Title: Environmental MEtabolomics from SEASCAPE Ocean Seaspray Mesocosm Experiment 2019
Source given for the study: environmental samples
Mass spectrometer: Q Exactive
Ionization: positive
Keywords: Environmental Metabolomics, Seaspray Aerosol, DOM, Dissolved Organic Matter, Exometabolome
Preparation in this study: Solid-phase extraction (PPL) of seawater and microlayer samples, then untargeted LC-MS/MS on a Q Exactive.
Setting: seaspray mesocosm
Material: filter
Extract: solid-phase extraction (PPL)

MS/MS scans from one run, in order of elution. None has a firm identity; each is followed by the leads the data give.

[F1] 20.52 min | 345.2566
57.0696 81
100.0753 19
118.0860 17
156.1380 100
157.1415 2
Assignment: Low-mass fragments fit 156.1380 C9H18NO+, 118.0860 C5H12NO2+, 100.0753 C5H10NO+, 57.0696 C4H9+. Tentative formulas, best first: C18H37N2O2S+ 0.26.

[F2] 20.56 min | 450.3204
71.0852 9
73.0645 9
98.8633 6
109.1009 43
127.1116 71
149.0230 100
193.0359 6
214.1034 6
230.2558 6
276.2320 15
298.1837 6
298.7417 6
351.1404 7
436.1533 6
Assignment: Ion formula probably C26H44NO5+. Likely class: Benzene and substituted derivatives.
Peak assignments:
71.0852 C5H11+
73.0645 C4H9O+
109.1009 C8H13+
127.1116 C8H15O+
149.0230 C8H5O3+
276.2320 C18H30NO+

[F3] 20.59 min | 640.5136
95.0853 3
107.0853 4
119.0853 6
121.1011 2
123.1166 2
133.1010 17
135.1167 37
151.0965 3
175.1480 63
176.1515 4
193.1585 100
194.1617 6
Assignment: Tentative formulas, best first: C37H70NO7+ 0.77. Under C37H70NO7+: fragments: 193.1585 C13H21O+, 175.1480 C13H19+, 135.1167 C10H15+, 133.1010 C10H13+, 119.0853 C9H11+.

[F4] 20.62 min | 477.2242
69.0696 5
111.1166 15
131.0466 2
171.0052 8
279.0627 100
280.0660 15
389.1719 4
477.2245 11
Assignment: [M+Na]+ of C27H34O6; a weak lead is CC(C)C(=O)OCC(C)(C)C(OC(=O)c1ccccc1C(=O)OCc1ccccc1)C(C)C or something close to it. Likely class: Benzene and substituted derivatives.
Possible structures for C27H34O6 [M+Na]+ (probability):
CC(C)C(=O)OCC(C)(C)C(OC(=O)c1ccccc1C(=O)OCc1ccccc1)C(C)C: 0.56
CCCC(=O)OCC(C)(C)C(OC(=O)c1ccccc1C(=O)OCc1ccccc1)C(C)C: 0.08
CC(C)C(=O)OC(C(C)C)C(C)(C)COC(=O)c1ccccc1C(=O)OCc1ccccc1 (in silico): 0.03
something else: 0.33
Peak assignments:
69.0696 C5H9+
111.1166 C8H15+
279.0627 C15H12NaO4+
477.2245 precursor

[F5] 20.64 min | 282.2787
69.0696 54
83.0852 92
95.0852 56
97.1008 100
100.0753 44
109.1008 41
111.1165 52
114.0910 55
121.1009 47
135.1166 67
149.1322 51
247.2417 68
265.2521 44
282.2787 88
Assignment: Tentatively the lipid FA 18:1 amide (C18H35NO, [M+H]+).
Peak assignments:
69.0696 C5H9+
83.0852 C6H11+
95.0852 C7H11+
97.1008 C7H13+
100.0753 C5H10NO+
109.1008 C8H13+
111.1165 C8H15+
114.0910 C6H12NO+
121.1009 C9H13+
135.1166 C10H15+
149.1322 C11H17+
247.2417 C18H31+
265.2521 C18H33O+
282.2787 precursor

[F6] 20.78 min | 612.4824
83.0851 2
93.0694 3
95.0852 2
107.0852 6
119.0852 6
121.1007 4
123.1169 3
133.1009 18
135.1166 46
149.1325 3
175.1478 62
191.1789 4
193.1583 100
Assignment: Ion formula probably C35H66NO7+.
Peak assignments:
107.0852 C8H11+
119.0852 C9H11+
121.1007 C9H13+
133.1009 C10H13+
135.1166 C10H15+
175.1478 C13H19+
191.1789 C14H23+
193.1583 C13H21O+

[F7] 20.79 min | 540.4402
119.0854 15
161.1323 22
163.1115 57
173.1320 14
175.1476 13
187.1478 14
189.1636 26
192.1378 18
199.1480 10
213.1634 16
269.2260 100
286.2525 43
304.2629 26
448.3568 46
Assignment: Tentative formulas, best first: C35H58NO3+ 0.82. Under C35H58NO3+: main product ions: 304.2629 C20H34NO+, 286.2525 C20H32N+, 269.2260 C20H29+, 213.1634 C16H21+, 199.1480 C15H19+, 192.1378 C12H18NO+, 189.1636 C14H21+, 187.1478 C14H19+, 175.1476 C13H19+, 173.1320 C13H17+, 163.1115 C11H15O+, 161.1323 C12H17+, 119.0854 C9H11+.

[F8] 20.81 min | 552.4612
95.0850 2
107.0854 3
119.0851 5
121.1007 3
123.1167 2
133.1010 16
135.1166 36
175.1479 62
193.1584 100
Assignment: C33H62NO5+; most likely C33H58O5 as [M+NH4]+. No structure assigned.
Peak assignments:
119.0851 C9H11+
133.1010 C10H13+
135.1166 C10H15+
175.1479 C13H19+
193.1584 C13H21O+

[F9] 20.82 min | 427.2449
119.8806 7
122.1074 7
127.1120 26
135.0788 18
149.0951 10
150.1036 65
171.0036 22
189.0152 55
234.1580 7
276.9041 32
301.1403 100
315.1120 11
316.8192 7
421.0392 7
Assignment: C24H36NaO5+; most likely C24H36O5 as [M+Na]+. No structure assigned. A better scan would help confirm this.
Possible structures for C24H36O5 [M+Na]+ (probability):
2-O-octanoyl 1-O-octyl benzene-1,2-dicarboxylate, CCCCCCCCOC(=O)c1ccccc1C(=O)OC(=O)CCCCCCC: 0.09
CCCCC(CC)COC(=O)c1ccccc1C(=O)OCC(CC)CCC(C)=O (in silico): 0.05
something else: 0.86
Peak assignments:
127.1120 C8H15O+
135.0788 C7H12NaO+
149.0951 C10H13O+
150.1036 C10H14O+•
189.0152 C8H6NaO4+
301.1403 C16H22NaO4+

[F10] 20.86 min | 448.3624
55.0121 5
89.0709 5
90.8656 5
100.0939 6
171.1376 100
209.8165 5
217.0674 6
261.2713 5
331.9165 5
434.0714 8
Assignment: Ion formula probably C24H50NO6+.
Peak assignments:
171.1376 C10H19O2+

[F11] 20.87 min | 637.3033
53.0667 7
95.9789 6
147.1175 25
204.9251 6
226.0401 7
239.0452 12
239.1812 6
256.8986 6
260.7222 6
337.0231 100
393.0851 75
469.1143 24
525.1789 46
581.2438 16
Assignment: [M+H]+ of C33H50O8P2; best candidate, uncertain: CC(C)(C)c1ccc(OP2(=O)OCC3(CO2)COP(=O)(Oc2ccc(C(C)(C)C)cc2C(C)(C)C)OC3)c(C(C)(C)C)c1.
Possible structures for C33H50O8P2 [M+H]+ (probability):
CC(C)(C)c1ccc(OP2(=O)OCC3(CO2)COP(=O)(Oc2ccc(C(C)(C)C)cc2C(C)(C)C)OC3)c(C(C)(C)C)c1: 0.61
something else: 0.39
Peak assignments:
147.1175 C11H15+
337.0231 C11H15O8P2+
393.0851 C15H23O8P2+
525.1789 C25H35O8P2+
581.2438 C29H43O8P2+

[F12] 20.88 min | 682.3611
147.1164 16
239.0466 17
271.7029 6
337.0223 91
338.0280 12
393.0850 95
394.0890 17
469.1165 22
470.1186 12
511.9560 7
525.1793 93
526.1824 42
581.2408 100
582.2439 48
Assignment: Low-mass fragments fit 147.1164 C11H15+. Tentative formulas, best first: C35H56NO10S+ 0.15.

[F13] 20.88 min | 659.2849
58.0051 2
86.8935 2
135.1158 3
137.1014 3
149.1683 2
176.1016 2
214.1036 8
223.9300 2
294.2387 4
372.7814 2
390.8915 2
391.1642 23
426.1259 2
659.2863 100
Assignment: [M+Na]+ of C33H50O8P2; best candidate, uncertain: CC(C)(C)c1ccc(OP2(=O)OCC3(CO2)COP(=O)(Oc2ccc(C(C)(C)C)cc2C(C)(C)C)OC3)c(C(C)(C)C)c1. This ion alone may not settle the call.
Peak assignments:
135.1158 C10H15+
659.2863 precursor

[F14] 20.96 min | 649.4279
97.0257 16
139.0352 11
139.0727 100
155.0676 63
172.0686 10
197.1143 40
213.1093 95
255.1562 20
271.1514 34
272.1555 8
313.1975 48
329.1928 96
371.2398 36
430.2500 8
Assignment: Ion formula probably C35H62NaO9+.
Peak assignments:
97.0257 C3H6NaO2+
139.0727 C6H12NaO2+
155.0676 C6H12NaO3+
197.1143 C9H18NaO3+
213.1093 C9H18NaO4+
255.1562 C12H24NaO4+
271.1514 C12H24NaO5+
313.1975 C15H30NaO5+
329.1928 C15H30NaO6+
371.2398 C18H36NaO6+

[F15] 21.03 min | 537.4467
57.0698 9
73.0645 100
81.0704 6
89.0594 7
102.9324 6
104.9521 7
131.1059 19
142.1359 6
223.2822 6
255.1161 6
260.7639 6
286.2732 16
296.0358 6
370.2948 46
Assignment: Low-mass fragments fit 89.0594 C4H9O2+, 73.0645 C4H9O+, 57.0698 C4H9+.

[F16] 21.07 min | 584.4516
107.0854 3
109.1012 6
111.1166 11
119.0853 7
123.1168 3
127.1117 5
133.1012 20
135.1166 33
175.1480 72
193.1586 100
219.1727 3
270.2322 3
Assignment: Tentative formulas, best first: C33H62NO7+ 0.77. Under C33H62NO7+: main product ions: 193.1586 C13H21O+, 175.1480 C13H19+, 135.1166 C10H15+, 133.1012 C10H13+, 127.1117 C8H15O+, 119.0853 C9H11+, 111.1166 C8H15+, 109.1012 C8H13+.

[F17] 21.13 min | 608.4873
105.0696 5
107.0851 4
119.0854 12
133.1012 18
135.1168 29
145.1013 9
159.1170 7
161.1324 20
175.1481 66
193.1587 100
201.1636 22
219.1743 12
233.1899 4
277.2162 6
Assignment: Tentative formulas, best first: C36H66NO6+ 0.87. Top candidate: [M+NH4]+ of C36H62O6. Under C36H66NO6+: fragments: 277.2162 C18H29O2+, 233.1899 C16H25O+, 219.1743 C15H23O+, 201.1636 C15H21+, 193.1587 C13H21O+, 175.1481 C13H19+, 161.1324 C12H17+, 159.1170 C12H15+, 145.1013 C11H13+, 135.1168 C10H15+, 133.1012 C10H13+, 119.0854 C9H11+, 107.0851 C8H11+, 105.0696 C8H9+.

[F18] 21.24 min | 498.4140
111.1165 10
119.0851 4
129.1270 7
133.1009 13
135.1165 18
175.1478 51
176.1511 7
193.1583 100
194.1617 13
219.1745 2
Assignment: Ion formula probably C29H56NO5+.
Peak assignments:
111.1165 C8H15+
119.0851 C9H11+
129.1270 C8H17O+
133.1009 C10H13+
135.1165 C10H15+
175.1478 C13H19+
193.1583 C13H21O+

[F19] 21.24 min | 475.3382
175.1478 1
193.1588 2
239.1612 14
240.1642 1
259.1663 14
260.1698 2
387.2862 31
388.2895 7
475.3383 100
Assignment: C27H48NaO5+; most likely C27H48O5 as [M+Na]+. No structure assigned.
Peak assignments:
193.1588 C13H21O+
239.1612 C12H24NaO3+
259.1663 C15H24NaO2+
387.2862 C23H40NaO3+
475.3383 precursor

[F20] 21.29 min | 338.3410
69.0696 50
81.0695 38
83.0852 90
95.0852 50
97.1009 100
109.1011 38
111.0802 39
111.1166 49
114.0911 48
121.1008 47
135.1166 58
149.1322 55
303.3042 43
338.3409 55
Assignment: C22H44NO+; most likely C22H43NO as [M+H]+. No structure assigned. Likely class: Fatty Acyls.
Peak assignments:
69.0696 C5H9+
81.0695 C6H9+
83.0852 C6H11+
95.0852 C7H11+
97.1009 C7H13+
109.1011 C8H13+
111.0802 C7H11O+
111.1166 C8H15+
114.0911 C6H12NO+
121.1008 C9H13+
135.1166 C10H15+
149.1322 C11H17+
303.3042 C22H39+
338.3409 precursor

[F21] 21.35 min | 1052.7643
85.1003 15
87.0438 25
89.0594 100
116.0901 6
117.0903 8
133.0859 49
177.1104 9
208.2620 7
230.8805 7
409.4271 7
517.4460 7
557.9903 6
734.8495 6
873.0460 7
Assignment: [M+NH4]+ of C52H106O19; a weak lead is CCCCCCCCCCCCCCCCOCCOCCOCCOCCOCCOCCOCCOCCOCCOCCOCCOCCOCCOCCOCCOCCOCCOCCO or something close to it. Likely class: Organooxygen compounds.
Possible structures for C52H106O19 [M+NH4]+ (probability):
CCCCCCCCCCCCCCCCOCCOCCOCCOCCOCCOCCOCCOCCOCCOCCOCCOCCOCCOCCOCCOCCOCCOCCO: 0.63
something else: 0.37
Peak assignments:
85.1003 C6H13+
87.0438 C4H7O2+
89.0594 C4H9O2+
117.0903 C6H13O2+
133.0859 C6H13O3+
517.4460 C30H61O6+

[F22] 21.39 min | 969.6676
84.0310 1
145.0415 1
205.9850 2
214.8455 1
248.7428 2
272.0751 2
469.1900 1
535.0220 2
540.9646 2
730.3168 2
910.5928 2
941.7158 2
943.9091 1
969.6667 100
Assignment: Ion formula probably C48H98NaO17+. This ion alone may not settle the call.

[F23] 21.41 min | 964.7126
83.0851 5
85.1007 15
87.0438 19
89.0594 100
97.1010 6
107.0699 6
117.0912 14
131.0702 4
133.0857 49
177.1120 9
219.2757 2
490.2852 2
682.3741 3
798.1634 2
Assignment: [M+NH4]+ of C48H98O17; a weak lead is CCCCCCCCCCCCCCCCOCCOCCOCCOCCOCCOCCOCCOCCOCCOCCOCCOCCOCCOCCOCCOCCO or something close to it. Likely class: Organooxygen compounds.
Possible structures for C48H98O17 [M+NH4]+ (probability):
CCCCCCCCCCCCCCCCOCCOCCOCCOCCOCCOCCOCCOCCOCCOCCOCCOCCOCCOCCOCCOCCO: 0.60
something else: 0.40
Peak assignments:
83.0851 C6H11+
85.1007 C6H13+
87.0438 C4H7O2+
89.0594 C4H9O2+
97.1010 C7H13+
107.0699 C4H11O3+
117.0912 C6H13O2+
131.0702 C6H11O3+
133.0857 C6H13O3+
177.1120 C8H17O4+

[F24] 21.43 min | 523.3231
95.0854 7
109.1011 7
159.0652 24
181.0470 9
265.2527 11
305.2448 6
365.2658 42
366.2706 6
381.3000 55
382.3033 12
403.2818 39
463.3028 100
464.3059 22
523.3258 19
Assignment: C27H48NaO8+; most likely C27H48O8 as [M+Na]+. No structure assigned.
Possible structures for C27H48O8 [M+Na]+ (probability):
2,3-diacetyloxypropyl 12-acetyloxyoctadecanoate, CCCCCCC(CCCCCCCCCCC(=O)OCC(COC(C)=O)OC(C)=O)OC(C)=O: 0.30
1,3-diacetyloxypropan-2-yl 12-acetyloxyoctadecanoate, CCCCCCC(CCCCCCCCCCC(=O)OC(COC(C)=O)COC(C)=O)OC(C)=O: 0.13
CCCCCCCC(CCCCCCCCCC(=O)OCC(COC(C)=O)OC(C)=O)OC(C)=O: 0.10
2,3-diacetyloxypropyl 10-acetyloxyoctadecanoate, CCCCCCCCC(CCCCCCCCC(=O)OCC(COC(C)=O)OC(C)=O)OC(C)=O: 0.05
2,3-diacetyloxypropyl 3-acetyloxyoctadecanoate, CCCCCCCCCCCCCCCC(CC(=O)OCC(COC(C)=O)OC(C)=O)OC(C)=O: 0.04
something else: 0.38
Peak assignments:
95.0854 C7H11+
109.1011 C8H13+
159.0652 C7H11O4+
181.0470 C7H10NaO4+
265.2527 C18H33O+
305.2448 C18H34NaO2+
365.2658 C20H38NaO4+
381.3000 C23H41O4+
403.2818 C23H40NaO4+
463.3028 C25H44NaO6+
523.3258 precursor

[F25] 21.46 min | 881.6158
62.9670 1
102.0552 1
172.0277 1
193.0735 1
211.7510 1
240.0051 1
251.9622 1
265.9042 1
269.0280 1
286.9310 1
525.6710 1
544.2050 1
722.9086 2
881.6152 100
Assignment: Ion formula C44H90NaO15+; adduct and structure open. This ion alone may not settle the call.

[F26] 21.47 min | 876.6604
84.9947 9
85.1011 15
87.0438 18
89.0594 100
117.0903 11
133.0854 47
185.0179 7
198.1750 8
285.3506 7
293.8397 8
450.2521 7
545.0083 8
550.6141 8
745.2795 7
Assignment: [M+NH4]+ of C44H90O15; a weak lead is CCCCCCCCCCCCCCCCOCCOCCOCCOCCOCCOCCOCCOCCOCCOCCOCCOCCOCCOCCO or something close to it. Likely class: Organooxygen compounds. A better scan would help confirm this.
Possible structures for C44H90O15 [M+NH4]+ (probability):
CCCCCCCCCCCCCCCCOCCOCCOCCOCCOCCOCCOCCOCCOCCOCCOCCOCCOCCOCCO: 0.34
something else: 0.66
Peak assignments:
85.1011 C6H13+
87.0438 C4H7O2+
89.0594 C4H9O2+
117.0903 C6H13O2+
133.0854 C6H13O3+

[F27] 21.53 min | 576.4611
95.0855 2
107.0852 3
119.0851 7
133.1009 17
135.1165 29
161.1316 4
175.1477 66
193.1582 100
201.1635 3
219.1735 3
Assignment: Tentative formulas, best first: C35H62NO5+ 0.88. Top candidate: [M+NH4]+ of C35H58O5. Under C35H62NO5+: peaks explained: 193.1582 C13H21O+, 175.1477 C13H19+, 161.1316 C12H17+, 135.1165 C10H15+, 133.1009 C10H13+, 119.0851 C9H11+.

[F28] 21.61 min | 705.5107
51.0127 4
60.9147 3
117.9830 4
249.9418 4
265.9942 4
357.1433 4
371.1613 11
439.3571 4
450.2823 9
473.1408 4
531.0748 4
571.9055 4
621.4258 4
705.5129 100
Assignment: Ion formula C36H74NaO11+; adduct and structure open. This ion alone may not settle the call.

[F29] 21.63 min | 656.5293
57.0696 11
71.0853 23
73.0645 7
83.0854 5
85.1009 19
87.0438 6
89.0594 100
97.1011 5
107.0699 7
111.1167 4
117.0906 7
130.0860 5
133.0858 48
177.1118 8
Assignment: Likely CCCCCCCCCCCCCCCCOCCOCCOCCOCCOCCOCCOCCOCCOCCO or a close isomer (C34H70O10, [M+NH4]+).
Possible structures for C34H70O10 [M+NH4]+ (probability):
CCCCCCCCCCCCCCCCOCCOCCOCCOCCOCCOCCOCCOCCOCCO: 0.71
something else: 0.29
Peak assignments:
57.0696 C4H9+
71.0853 C5H11+
73.0645 C4H9O+
83.0854 C6H11+
85.1009 C6H13+
87.0438 C4H7O2+
97.1011 C7H13+
107.0699 C4H11O3+
117.0906 C6H13O2+
